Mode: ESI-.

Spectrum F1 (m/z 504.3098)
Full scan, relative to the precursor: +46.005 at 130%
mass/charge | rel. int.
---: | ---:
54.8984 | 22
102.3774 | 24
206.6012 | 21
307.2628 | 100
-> Composition C25H47NO7P-; not identified further. A better scan would help confirm this. Elutes at 3.7 min. Collision energy 30.

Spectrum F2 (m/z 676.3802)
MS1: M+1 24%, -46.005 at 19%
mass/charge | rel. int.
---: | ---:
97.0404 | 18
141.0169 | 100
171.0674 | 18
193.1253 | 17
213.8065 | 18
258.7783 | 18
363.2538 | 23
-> Not annotated. Elutes at 3.8 min. Collision energy 30.

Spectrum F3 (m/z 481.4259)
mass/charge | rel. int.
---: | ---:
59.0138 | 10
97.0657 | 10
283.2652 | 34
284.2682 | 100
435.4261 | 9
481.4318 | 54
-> Unknown. The spectrum may be mixed. Elutes at 4.0 min. Collision energy 30.

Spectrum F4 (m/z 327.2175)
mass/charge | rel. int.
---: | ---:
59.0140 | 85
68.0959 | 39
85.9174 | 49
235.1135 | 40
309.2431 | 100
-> Tentative composition C18H31O5-. A better scan would help confirm this. The spectrum may be mixed. Elutes at 3.9 min. Collision energy 30.

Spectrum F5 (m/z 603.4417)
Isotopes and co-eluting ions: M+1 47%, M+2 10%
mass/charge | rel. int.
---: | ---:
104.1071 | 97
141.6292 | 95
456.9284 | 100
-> Composition C40H59O4-; not identified further. Another ion of the same compound would help confirm this. Some main peaks are unassigned, so the spectrum may be mixed. Elutes at 3.7 min. Collision energy 30.

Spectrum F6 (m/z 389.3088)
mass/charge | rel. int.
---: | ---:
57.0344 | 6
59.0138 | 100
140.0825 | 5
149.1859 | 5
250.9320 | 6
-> Composition C21H42NO5-; not identified further. What was isolated is the M+1 isotope of that ion. The spectrum may be mixed. Elutes at 3.7 min. Collision energy 30.

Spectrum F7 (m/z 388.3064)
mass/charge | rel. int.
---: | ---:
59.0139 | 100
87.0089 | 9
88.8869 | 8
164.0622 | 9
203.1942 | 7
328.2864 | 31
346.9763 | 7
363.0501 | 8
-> Neutral losses: C2H4O2 to 328.2864. Elutes at 3.7 min. Collision energy 30.

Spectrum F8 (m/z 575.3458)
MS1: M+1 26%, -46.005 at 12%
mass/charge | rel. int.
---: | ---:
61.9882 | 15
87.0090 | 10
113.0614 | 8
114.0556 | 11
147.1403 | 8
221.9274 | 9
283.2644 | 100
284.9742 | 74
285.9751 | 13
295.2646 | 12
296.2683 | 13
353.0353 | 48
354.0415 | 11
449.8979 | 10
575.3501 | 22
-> No annotation. Elutes at 3.9 min. Collision energy 30.

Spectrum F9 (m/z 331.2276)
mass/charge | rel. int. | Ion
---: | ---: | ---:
59.0139 | 100 | C2H3O2-
87.0087 | 17 | C3H3O3-
271.1176 | 17 | 
303.2337 | 25 | C20H31O2- (CO lost)
331.2285 | 28 | C21H31O3- precursor
-> Tentative composition C21H31O3-. The spectrum may be mixed. Elutes at 3.8 min. Collision energy 30.

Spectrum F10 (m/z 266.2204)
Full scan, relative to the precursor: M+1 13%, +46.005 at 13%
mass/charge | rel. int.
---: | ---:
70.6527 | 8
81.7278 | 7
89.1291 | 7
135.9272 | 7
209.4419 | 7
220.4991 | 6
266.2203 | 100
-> Composition C17H29O2-; not identified further. What was isolated is the M+1 isotope of that ion. Elutes at 3.8 min. Collision energy 30.

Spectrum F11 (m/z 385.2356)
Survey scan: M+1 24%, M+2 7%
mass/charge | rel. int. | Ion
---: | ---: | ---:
59.0140 | 21 | C2H3O2-
109.8586 | 4 | 
303.2332 | 100 | C20H31O2- (C4H2O2 lost)
303.2752 | 8 | 
304.9514 | 4 | 
369.2874 | 4 | 
378.0198 | 4 | 
385.2362 | 6 | C24H33O4- precursor
-> Tentative composition C24H33O4-. Elutes at 3.9 min. Collision energy 30.

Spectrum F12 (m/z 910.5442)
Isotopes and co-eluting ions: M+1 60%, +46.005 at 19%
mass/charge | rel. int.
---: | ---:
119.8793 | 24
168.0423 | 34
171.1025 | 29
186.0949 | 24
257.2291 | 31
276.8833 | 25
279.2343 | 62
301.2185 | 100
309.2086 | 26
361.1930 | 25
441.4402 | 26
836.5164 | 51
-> Tentative composition C48H81NO13P-. A better scan would help confirm this. Elutes at 3.9 min. Collision energy 30.

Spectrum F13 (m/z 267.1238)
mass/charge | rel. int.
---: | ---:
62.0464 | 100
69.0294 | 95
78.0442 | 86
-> Tentative composition C14H19O5-. Another ion of the same compound would help confirm this. The spectrum may be mixed. Elutes at 3.9 min. Collision energy 30.

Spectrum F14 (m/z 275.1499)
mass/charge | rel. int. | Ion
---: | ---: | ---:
55.8236 | 23 | 
59.0139 | 100 | C2H3O2-
74.3800 | 23 | 
83.1103 | 27 | 
275.1514 | 71 | C13H23O6- precursor
-> Composition C13H23O6-; not identified further. A better scan would help confirm this. The spectrum may be mixed. Elutes at 3.8 min. Collision energy 30.

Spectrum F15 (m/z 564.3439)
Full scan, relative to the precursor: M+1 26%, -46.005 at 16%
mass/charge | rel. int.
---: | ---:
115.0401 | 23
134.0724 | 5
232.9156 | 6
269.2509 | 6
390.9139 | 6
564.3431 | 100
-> Tentative formulas, best first: C33H46N3O5- (score 0.25, explains 49%). Elutes at 3.7 min. Collision energy 30.

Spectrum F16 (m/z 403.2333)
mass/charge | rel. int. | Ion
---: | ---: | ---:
59.0139 | 100 | C2H3O2-
81.0895 | 23 | 
99.0446 | 25 | C5H7O2-
174.8463 | 23 | 
213.2668 | 26 | 
309.9461 | 23 | 
-> Tentative composition C20H35O8-. The spectrum may be mixed. Elutes at 3.8 min. Collision energy 30.

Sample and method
Organism or sample type: Caenorhabditis elegans
Mass spectrometer: Thermo Orbitrap ID-X Tribrid
Study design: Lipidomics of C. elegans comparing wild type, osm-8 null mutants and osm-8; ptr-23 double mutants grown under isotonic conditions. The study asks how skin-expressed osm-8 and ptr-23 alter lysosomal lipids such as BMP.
Method: negative mode lipidomics, C18
Material: whole worms (day 1 adults)
Time: day 1 adult
Medium: NGM plates with OP50, 51 mM NaCl
Genotype: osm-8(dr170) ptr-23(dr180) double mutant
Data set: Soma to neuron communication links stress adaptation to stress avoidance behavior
